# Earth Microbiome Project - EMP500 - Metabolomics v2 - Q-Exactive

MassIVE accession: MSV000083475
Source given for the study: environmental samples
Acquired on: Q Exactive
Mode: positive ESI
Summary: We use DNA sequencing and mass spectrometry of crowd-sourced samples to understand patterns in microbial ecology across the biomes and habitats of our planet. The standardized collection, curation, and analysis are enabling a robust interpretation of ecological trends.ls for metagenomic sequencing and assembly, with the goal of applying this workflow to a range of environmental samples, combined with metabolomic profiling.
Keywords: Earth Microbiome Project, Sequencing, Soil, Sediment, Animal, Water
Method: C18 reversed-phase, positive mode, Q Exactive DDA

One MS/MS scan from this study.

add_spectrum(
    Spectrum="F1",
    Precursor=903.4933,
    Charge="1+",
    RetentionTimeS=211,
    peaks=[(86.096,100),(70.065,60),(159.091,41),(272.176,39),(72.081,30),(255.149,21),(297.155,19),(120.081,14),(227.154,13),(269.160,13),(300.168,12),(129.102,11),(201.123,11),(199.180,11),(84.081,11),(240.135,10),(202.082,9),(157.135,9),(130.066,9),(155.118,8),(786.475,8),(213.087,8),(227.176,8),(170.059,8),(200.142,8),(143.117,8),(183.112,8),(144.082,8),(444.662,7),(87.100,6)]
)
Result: Small ions: 159.091 C10H11N2+, 155.118 C8H15N2O+, 143.117 C7H15N2O+, 130.066 C9H8N+, 129.102 C6H13N2O+, 120.081 C8H10N+, 86.096 C5H12N+, 84.081 C5H10N+, 72.081 C4H10N+, 70.065 C4H8N+. Commonly read as 159.091 (tryptophan immonium), 86.096 (leucine or isoleucine immonium), 70.065 (proline immonium), though other structures fit.
